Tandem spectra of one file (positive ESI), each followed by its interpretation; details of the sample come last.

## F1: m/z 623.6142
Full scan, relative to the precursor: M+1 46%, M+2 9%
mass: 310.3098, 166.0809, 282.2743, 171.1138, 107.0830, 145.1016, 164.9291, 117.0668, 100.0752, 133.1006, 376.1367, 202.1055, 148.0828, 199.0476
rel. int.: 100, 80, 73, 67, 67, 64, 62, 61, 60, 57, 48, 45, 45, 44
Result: Low-mass fragments fit 100.0752 C5H10NO+. Eluted at 19.8 min. Energy setting: 47.

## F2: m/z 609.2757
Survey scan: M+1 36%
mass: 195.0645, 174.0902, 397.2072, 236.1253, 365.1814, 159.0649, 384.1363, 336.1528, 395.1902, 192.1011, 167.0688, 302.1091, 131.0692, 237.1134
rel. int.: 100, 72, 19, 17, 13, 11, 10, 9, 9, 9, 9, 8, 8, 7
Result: The ion is C33H41N2O9+. Eluted at 19.9 min. Energy setting: 46.
Peak formulas, by exact mass: m/z 131.0692 C6H11O3+; m/z 167.0688 C9H11O3+; m/z 174.0902 C11H12NO+; m/z 236.1253 C13H18NO3+; m/z 365.1814 C22H25N2O3+; m/z 397.2072 C23H29N2O4+

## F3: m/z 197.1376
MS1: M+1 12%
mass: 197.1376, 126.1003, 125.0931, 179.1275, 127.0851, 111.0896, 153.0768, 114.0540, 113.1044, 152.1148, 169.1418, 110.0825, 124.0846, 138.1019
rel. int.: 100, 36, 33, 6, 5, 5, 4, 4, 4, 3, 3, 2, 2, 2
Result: Mass differences fit H2O to 179.1275. Low-mass fragments fit 127.0851 C6H11N2O+. Eluted at 19.8 min. Energy setting: 13.

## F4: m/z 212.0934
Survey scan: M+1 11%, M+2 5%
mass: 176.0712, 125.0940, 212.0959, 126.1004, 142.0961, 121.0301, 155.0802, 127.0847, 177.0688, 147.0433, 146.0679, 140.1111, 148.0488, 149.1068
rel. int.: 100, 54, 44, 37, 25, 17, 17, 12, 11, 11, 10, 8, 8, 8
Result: Mass differences fit 2 H2O to 176.0712, C3H9NO2 to 121.0301. Eluted at 19.7 min. Energy setting: 14.5.

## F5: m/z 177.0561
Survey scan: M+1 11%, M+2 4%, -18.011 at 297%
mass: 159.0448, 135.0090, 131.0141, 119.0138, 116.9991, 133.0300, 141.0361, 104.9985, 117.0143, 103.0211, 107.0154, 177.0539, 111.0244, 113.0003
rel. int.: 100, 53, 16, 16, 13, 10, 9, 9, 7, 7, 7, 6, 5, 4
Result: Probably not a sample metabolite as such: aluminium adduct ion, AlC5H12NO4+. Eluted at 19.8 min. Energy setting: 11.7.

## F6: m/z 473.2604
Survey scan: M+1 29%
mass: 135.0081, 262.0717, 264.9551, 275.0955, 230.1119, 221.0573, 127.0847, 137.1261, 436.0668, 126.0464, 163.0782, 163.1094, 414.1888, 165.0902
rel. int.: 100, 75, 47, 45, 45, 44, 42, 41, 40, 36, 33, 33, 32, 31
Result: Tentative composition C22H43NaO7P+. The call may need more than this one scan. Much of the strong signal is not assigned to this ion. Eluted at 19.9 min. Energy setting: 35.4.

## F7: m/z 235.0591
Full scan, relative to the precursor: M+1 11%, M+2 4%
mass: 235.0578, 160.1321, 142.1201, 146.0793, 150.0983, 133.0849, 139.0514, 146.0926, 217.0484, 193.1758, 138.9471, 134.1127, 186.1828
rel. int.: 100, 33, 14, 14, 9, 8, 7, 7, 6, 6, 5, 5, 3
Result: Mass differences fit H2O to 217.0484. Low-mass fragments fit 146.0793 C6H12NO3+. Eluted at 19.7 min. Energy setting: 16.

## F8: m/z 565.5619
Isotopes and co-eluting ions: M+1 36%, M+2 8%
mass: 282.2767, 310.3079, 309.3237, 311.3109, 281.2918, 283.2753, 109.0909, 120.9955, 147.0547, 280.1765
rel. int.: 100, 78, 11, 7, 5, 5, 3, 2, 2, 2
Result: [M+H]+ of C36H72N2O2; probably N-[2-(hexadecanoylamino)ethyl]octadecanamide, CCCCCCCCCCCCCCCCCC(=O)NCCNC(=O)CCCCCCCCCCCCCCC or a near isomer. Eluted at 19.4 min. Energy setting: 43.
Peak formulas, by exact mass: m/z 281.2918 C18H37N2+; m/z 282.2767 C18H36NO+; m/z 309.3237 C20H41N2+; m/z 310.3079 C20H40NO+
Ranked candidates for C36H72N2O2 [M+H]+: N-[2-(hexadecanoylamino)ethyl]octadecanamide, CCCCCCCCCCCCCCCCCC(=O)NCCNC(=O)CCCCCCCCCCCCCCC, p=72%; not listed, p=28%

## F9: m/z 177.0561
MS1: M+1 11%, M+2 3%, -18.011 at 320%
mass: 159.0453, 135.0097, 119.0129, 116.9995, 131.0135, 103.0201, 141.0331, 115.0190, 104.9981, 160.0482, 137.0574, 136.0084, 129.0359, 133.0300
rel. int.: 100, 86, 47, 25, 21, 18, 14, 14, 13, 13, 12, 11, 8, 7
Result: Probably not a sample metabolite as such: aluminium adduct ion, AlC5H12NO4+. Eluted at 19.6 min. Energy setting: 11.7.

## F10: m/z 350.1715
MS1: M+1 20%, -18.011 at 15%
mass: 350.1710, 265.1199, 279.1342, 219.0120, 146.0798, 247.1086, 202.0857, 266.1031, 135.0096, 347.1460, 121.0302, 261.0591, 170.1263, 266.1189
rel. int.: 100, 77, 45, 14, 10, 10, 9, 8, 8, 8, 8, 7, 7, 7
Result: Candidate ion formulas, none certain: C14H28N3O5S+ 0.79. Top candidate: [M+H]+ of C14H27N3O5S. Under C14H28N3O5S+: assigned ions: 279.1342 C11H23N2O4S+, 266.1031 C10H20NO5S+, 265.1199 C10H21N2O4S+, 247.1086 C10H19N2O3S+, 170.1263 C8H16N3O+, 146.0798 C6H12NO3+, 135.0096 C4H7O3S+, 121.0302 C4H9O2S+. Eluted at 19.5 min. Energy setting: 26.

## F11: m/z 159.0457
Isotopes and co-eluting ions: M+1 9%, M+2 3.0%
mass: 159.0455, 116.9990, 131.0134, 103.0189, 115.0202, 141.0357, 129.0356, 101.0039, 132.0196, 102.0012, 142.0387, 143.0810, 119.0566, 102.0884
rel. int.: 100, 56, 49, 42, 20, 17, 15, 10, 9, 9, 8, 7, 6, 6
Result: Mass differences fit H2O to 141.0357, C2H4 to 131.0134, CH2O to 129.0356, C3H6 to 116.9990. Eluted at 19.8 min. Energy setting: 10.

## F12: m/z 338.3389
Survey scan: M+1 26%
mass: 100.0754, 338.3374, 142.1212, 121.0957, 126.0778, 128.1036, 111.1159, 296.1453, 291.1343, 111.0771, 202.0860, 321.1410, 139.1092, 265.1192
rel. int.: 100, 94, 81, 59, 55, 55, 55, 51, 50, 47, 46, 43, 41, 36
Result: Tentative composition C22H44NO+. Much of the strong signal is not assigned to this ion. Eluted at 19.9 min. Energy setting: 24.6.

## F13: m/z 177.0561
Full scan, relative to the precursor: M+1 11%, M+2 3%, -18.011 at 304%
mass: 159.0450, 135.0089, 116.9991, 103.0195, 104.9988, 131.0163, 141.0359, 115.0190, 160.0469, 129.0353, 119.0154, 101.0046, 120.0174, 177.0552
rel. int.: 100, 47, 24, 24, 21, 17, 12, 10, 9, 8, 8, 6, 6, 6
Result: Probably not a sample metabolite as such: aluminium adduct ion, AlC5H12NO4+. Eluted at 19.7 min. Energy setting: 11.7.

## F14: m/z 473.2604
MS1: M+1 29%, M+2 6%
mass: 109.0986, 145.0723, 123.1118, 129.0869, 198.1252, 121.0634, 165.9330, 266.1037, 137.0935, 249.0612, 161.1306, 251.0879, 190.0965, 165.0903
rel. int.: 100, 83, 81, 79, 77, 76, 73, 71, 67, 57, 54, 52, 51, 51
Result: Low-mass fragments fit 161.1306 C12H17+, 121.0634 C8H9O+. Eluted at 19.6 min. Energy setting: 35.4.

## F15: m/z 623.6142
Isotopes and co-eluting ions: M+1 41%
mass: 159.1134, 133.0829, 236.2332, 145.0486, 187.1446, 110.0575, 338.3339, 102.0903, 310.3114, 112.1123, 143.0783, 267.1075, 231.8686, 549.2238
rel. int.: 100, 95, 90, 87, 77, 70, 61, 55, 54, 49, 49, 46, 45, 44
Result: Low-mass fragments fit 145.0486 C6H9O4+, 102.0903 C5H12NO+. Eluted at 19.5 min. Energy setting: 47.

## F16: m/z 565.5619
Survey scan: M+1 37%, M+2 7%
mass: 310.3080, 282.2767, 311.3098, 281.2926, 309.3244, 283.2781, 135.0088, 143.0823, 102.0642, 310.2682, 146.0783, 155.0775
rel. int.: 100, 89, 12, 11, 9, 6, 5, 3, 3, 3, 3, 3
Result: [M+H]+ of C36H72N2O2; probably N-[2-(hexadecanoylamino)ethyl]octadecanamide, CCCCCCCCCCCCCCCCCC(=O)NCCNC(=O)CCCCCCCCCCCCCCC or a near isomer. Eluted at 19.6 min. Energy setting: 43.
Peak formulas, by exact mass: m/z 281.2926 C18H37N2+; m/z 282.2767 C18H36NO+; m/z 309.3244 C20H41N2+; m/z 310.3080 C20H40NO+
Ranked candidates for C36H72N2O2 [M+H]+: N-[2-(hexadecanoylamino)ethyl]octadecanamide, CCCCCCCCCCCCCCCCCC(=O)NCCNC(=O)CCCCCCCCCCCCCCC, p=72%; not listed, p=28%

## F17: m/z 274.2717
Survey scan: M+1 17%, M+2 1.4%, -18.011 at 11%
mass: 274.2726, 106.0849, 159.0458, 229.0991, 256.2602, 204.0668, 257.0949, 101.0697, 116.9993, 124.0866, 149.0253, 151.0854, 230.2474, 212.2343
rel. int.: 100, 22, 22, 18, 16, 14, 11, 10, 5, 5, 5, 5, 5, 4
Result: Ion C16H36NO2+, likely [M+H]+ of C16H35NO2; structure open. Eluted at 19.8 min. Energy setting: 19.

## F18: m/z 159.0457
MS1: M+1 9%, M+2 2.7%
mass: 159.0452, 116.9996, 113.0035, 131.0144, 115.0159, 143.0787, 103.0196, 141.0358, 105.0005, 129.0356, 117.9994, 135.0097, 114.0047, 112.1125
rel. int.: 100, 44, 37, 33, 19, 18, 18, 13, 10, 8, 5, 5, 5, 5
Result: Mass differences fit H2O to 141.0358, C2H4 to 131.0144, C3H6 to 116.9996, C2H6O to 113.0035. Eluted at 19.5 min. Energy setting: 10.

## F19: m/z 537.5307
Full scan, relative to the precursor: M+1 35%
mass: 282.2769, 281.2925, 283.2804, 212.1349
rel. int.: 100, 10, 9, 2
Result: Tentatively N-[2-(hexadecanoylamino)ethyl]hexadecanamide, CCCCCCCCCCCCCCCC(=O)NCCNC(=O)CCCCCCCCCCCCCCC or a related isomer (C34H68N2O2, [M+H]+). Eluted at 19.6 min. Energy setting: 41.
Peak formulas, by exact mass: m/z 281.2925 C18H37N2+; m/z 282.2769 C18H36NO+
Ranked candidates for C34H68N2O2 [M+H]+: N-[2-(hexadecanoylamino)ethyl]hexadecanamide, CCCCCCCCCCCCCCCC(=O)NCCNC(=O)CCCCCCCCCCCCCCC, p=66%; not listed, p=34%

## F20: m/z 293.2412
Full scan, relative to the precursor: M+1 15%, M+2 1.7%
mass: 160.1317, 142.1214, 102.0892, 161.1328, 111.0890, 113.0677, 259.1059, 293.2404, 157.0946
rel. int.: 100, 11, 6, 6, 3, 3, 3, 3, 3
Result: [M+H]+ of C14H32N2O4; best candidate, uncertain: Edetol, CC(O)CN(CCN(CC(C)O)CC(C)O)CC(C)O. The call may need more than this one scan. Eluted at 19.6 min. Energy setting: 21.
Peak formulas, by exact mass: m/z 142.1214 C8H16NO+; m/z 160.1317 C8H18NO2+; m/z 293.2404 precursor
Ranked candidates for C14H32N2O4 [M+H]+: Edetol, CC(O)CN(CCN(CC(C)O)CC(C)O)CC(C)O, p=63%; not listed, p=37%

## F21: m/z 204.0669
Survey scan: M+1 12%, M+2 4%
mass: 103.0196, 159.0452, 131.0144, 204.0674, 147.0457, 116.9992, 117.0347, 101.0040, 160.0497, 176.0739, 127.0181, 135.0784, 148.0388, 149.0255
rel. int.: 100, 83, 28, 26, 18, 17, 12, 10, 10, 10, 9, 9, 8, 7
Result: Mass differences fit CH3NO to 159.0452. Eluted at 19.9 min. Energy setting: 14.

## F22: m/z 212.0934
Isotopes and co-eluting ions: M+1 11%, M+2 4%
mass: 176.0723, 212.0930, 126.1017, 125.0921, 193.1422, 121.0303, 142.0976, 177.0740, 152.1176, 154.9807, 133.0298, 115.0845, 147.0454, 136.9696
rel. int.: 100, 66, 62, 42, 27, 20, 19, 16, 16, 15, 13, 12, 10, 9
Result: Mass differences fit 2 H2O to 176.0723, C3H9NO2 to 121.0303. Low-mass fragments fit 126.1017 C6H12N3+. Eluted at 19.5 min. Energy setting: 14.5.

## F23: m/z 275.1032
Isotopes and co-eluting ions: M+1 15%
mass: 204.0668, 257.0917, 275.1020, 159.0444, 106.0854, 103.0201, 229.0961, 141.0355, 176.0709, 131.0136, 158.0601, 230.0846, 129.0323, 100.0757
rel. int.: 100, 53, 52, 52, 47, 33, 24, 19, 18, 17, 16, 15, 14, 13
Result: Mass differences fit H2O to 257.0917. Low-mass fragments fit 106.0854 C4H12NO2+. Eluted at 19.6 min. Energy setting: 20.

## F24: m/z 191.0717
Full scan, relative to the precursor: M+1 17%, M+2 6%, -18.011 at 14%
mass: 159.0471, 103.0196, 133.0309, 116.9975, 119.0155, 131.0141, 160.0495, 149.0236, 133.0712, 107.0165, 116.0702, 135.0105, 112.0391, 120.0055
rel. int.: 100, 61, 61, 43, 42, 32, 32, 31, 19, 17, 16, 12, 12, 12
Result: Mass differences fit C4H8 to 135.0105. Eluted at 19.8 min. Energy setting: 13.

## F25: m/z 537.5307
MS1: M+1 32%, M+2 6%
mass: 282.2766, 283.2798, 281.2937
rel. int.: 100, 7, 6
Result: Tentatively N-[2-(hexadecanoylamino)ethyl]hexadecanamide, CCCCCCCCCCCCCCCC(=O)NCCNC(=O)CCCCCCCCCCCCCCC or a related isomer (C34H68N2O2, [M+H]+). Likely class: Fatty Acyls. Eluted at 19.7 min. Energy setting: 41.
Peak formulas, by exact mass: m/z 282.2766 C18H36NO+
Ranked candidates for C34H68N2O2 [M+H]+: N-[2-(hexadecanoylamino)ethyl]hexadecanamide, CCCCCCCCCCCCCCCC(=O)NCCNC(=O)CCCCCCCCCCCCCCC, p=66%; not listed, p=34%

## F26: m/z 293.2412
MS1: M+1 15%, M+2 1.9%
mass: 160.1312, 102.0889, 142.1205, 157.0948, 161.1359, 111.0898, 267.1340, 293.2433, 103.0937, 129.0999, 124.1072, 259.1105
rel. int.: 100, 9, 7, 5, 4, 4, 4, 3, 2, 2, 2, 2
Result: [M+H]+ of C14H32N2O4; best candidate, uncertain: Edetol, CC(O)CN(CCN(CC(C)O)CC(C)O)CC(C)O. The call may need more than this one scan. Eluted at 19.8 min. Energy setting: 21.
Peak formulas, by exact mass: m/z 142.1205 C8H16NO+; m/z 157.0948 C7H13N2O2+; m/z 160.1312 C8H18NO2+; m/z 293.2433 precursor
Ranked candidates for C14H32N2O4 [M+H]+: Edetol, CC(O)CN(CCN(CC(C)O)CC(C)O)CC(C)O, p=62%; not listed, p=38%

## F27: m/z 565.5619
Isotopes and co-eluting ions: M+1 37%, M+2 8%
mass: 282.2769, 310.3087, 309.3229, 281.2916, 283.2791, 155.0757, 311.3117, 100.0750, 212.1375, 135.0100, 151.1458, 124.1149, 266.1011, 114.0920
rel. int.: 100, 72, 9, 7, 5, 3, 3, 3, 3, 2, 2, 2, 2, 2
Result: [M+H]+ of C36H72N2O2; probably N-[2-(hexadecanoylamino)ethyl]octadecanamide, CCCCCCCCCCCCCCCCCC(=O)NCCNC(=O)CCCCCCCCCCCCCCC or a near isomer. Eluted at 19.7 min. Energy setting: 43.
Peak formulas, by exact mass: m/z 281.2916 C18H37N2+; m/z 282.2769 C18H36NO+; m/z 309.3229 C20H41N2+
Ranked candidates for C36H72N2O2 [M+H]+: N-[2-(hexadecanoylamino)ethyl]octadecanamide, CCCCCCCCCCCCCCCCCC(=O)NCCNC(=O)CCCCCCCCCCCCCCC, p=71%; not listed, p=29%

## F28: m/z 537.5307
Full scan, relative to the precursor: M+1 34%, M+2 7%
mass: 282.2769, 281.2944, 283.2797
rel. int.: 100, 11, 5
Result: Tentatively N-[2-(hexadecanoylamino)ethyl]hexadecanamide, CCCCCCCCCCCCCCCC(=O)NCCNC(=O)CCCCCCCCCCCCCCC or a related isomer (C34H68N2O2, [M+H]+). Eluted at 19.9 min. Energy setting: 41.
Peak formulas, by exact mass: m/z 282.2769 C18H36NO+
Ranked candidates for C34H68N2O2 [M+H]+: N-[2-(hexadecanoylamino)ethyl]hexadecanamide, CCCCCCCCCCCCCCCC(=O)NCCNC(=O)CCCCCCCCCCCCCCC, p=67%; not listed, p=33%

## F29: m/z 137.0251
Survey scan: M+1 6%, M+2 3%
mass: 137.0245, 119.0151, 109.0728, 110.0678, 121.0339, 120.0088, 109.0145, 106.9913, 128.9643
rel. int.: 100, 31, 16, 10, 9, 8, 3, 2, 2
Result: Tentative composition C4H9O3S+. A better scan would help confirm this. Eluted at 19.6 min. Energy setting: 8.5.

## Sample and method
Organism or sample type: Homo sapiens
Instrument: Agilent 6550 QTOF
Method: HILIC positive mode
Material: follicular fluid
Sample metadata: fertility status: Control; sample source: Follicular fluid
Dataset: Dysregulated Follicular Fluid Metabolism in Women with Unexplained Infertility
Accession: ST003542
